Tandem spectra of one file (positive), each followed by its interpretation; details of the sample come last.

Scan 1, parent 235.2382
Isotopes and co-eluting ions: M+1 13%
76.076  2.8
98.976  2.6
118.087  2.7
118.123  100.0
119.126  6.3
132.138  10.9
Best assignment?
The ion at 118.123 would be the monomer if this is a proton-bound dimer. Fragments with one fitting formula: 132.138 C7H18NO+, 118.123 C6H16NO+. Retention time: 889 s. CE 30.

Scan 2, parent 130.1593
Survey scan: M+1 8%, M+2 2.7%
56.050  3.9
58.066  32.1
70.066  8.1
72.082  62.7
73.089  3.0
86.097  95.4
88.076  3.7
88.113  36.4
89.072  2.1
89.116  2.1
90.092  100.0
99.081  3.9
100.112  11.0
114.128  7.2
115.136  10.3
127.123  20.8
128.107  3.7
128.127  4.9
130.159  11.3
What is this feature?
Ion formula C8H20N+; adduct and structure open. Class: Organonitrogen compounds. Retention time: 889 s. CE 30.
Candidates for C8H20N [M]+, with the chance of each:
  diethyl-methyl-propylazanium, CCC[N+](C)(CC)CC (0.06)
  Tetraethylammonium, CC[N+](CC)(CC)CC (0.04)
  not listed (0.90)
Peak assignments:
  58.066 = C3H8N+
  72.082 = C4H10N+
  86.097 = C5H12N+
  88.113 = C5H14N+
  100.112 = C6H14N+
  114.128 = C7H16N+
  130.159 = precursor

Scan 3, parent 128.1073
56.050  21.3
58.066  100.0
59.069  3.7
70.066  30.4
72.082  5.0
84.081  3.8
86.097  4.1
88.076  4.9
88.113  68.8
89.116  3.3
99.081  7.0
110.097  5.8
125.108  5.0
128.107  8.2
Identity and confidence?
Likely formula C7H13NO ([M+H]+, ion C7H14NO+). The spectrum may be mixed. Retention time: 889 s. CE 30.
Peak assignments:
  56.050 = C3H6N+
  58.066 = C3H8N+
  70.066 = C4H8N+
  72.082 = C4H10N+
  86.097 = C5H12N+
  88.076 = C4H10NO+
  99.081 = C6H11O+
  110.097 = C7H12N+
  128.107 = precursor

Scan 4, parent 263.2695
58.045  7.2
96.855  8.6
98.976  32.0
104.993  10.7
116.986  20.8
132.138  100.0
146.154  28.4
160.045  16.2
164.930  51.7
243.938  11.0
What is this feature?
Best ion formula, uncertain: C14H35N2O2+. Some main peaks are unassigned, so the spectrum may be mixed. The spectrum may be mixed. Retention time: 889 s. CE 30.

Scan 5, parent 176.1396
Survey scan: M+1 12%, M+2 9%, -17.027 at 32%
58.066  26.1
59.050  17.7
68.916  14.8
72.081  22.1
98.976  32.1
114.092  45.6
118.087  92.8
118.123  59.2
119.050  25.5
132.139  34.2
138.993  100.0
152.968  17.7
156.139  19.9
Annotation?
Fragments with one fitting formula: 132.139 C7H18NO+, 118.123 C6H16NO+, 118.087 C5H12NO2+, 114.092 C6H12NO+, 72.081 C4H10N+. Retention time: 890 s. CE 30.

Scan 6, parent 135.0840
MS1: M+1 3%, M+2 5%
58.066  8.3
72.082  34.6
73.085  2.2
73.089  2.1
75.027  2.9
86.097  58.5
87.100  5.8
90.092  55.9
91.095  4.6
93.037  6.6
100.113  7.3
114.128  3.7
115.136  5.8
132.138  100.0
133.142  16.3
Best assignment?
Fragments with one fitting formula: 72.082 C4H10N+. Retention time: 891 s. CE 30.

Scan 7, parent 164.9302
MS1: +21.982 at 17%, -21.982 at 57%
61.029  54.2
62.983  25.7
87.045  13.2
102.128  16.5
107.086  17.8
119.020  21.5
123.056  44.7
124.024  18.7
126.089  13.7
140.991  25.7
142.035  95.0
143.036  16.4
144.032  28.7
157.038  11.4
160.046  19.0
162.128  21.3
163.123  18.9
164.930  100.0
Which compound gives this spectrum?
Not annotated. Retention time: 891 s. CE 30.

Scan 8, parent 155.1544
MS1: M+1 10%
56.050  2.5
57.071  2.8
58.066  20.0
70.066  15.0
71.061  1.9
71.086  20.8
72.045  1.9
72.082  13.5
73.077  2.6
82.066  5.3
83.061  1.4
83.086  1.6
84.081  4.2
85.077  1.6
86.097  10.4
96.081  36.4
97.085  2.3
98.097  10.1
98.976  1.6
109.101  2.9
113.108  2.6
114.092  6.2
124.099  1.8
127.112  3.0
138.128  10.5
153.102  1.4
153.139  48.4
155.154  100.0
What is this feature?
Ion formula C9H19N2+; adduct and structure open. Retention time: 894 s. CE 30.
Peak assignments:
  56.050 = C3H6N+
  57.071 = C4H9+
  58.066 = C3H8N+
  70.066 = C4H8N+
  71.086 = C5H11+
  72.082 = C4H10N+
  73.077 = C3H9N2+
  82.066 = C5H8N+
  84.081 = C5H10N+
  86.097 = C5H12N+
  96.081 = C6H10N+
  98.097 = C6H12N+
  109.101 = C8H13+
  113.108 = C6H13N2+
  138.128 = C9H16N+
  155.154 = precursor

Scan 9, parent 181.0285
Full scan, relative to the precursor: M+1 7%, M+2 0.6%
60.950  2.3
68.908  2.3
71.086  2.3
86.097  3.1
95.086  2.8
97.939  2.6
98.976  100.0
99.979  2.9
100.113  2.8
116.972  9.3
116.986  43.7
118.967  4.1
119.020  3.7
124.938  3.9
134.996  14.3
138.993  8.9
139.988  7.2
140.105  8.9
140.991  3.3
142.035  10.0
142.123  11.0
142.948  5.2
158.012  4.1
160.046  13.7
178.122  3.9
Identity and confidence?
Likely calcium adduct ion: CaC6H9N2O2+. Retention time: 894 s. CE 30.

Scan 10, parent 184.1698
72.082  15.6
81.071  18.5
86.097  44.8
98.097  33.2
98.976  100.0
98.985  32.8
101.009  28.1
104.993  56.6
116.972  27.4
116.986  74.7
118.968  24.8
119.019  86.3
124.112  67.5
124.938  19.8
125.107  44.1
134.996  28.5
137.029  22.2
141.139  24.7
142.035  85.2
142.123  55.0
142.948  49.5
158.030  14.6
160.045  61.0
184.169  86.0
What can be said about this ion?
Mass differences fit C3H6 to 142.123. Fragments with one fitting formula: 125.107 C7H13N2+, 124.112 C8H14N+, 98.097 C6H12N+, 86.097 C5H12N+, 81.071 C6H9+, 72.082 C4H10N+. The spectrum may be mixed. Retention time: 894 s. CE 30.

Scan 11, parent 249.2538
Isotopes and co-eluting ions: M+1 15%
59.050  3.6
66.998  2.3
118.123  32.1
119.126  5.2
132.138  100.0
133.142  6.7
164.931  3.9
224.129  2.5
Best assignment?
Fragments with one fitting formula: 132.138 C7H18NO+, 118.123 C6H16NO+. Retention time: 895 s. CE 30.

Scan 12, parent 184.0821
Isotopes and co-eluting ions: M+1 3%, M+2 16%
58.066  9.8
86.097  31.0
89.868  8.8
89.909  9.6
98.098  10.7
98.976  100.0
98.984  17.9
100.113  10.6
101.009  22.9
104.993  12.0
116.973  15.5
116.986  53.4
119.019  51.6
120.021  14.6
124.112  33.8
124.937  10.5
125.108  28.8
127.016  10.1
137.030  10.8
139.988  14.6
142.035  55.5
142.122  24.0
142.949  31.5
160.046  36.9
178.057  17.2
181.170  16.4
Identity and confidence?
Mass differences fit C3H6 to 142.035. Retention time: 897 s. CE 30.

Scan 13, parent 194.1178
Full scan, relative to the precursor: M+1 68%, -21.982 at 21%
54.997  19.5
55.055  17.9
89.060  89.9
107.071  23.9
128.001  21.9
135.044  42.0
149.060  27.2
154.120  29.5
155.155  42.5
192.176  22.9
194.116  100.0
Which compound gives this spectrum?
Mass differences fit C2H7N to 149.060, C3H9N to 135.044. Fragments with one fitting formula: 89.060 C4H9O2+. Commonly read as 89.060 (polyethylene glycol unit), though other structures fit. Retention time: 897 s. CE 30.

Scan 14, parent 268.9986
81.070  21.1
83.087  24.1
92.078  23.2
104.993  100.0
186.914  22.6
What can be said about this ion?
Likely salt cluster ion: C6H9O6Na4+. This scan alone may not settle the call. The spectrum may be mixed. Retention time: 898 s. CE 30.

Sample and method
Species: Homo sapiens
Instrument: Thermo Q Exactive Orbitrap
Study design: Untargeted lipidomics of three human cell types (THP1, K562 and mobilized peripheral blood CD34+ cells) at baseline, focusing on phospholipids relevant to endosomal antiviral immunity. The design compares cell types, each with three replicates, in both ionisation polarities.
This injection: genotype: IFITM3 overexpression; material: cultured cells; strain: THP1; chromatography: Reversed phase; ACQUITY UPLC HSS T3 (150 x 2.1mm,1.8um); group: THP1 Oe-IFITM3
Study: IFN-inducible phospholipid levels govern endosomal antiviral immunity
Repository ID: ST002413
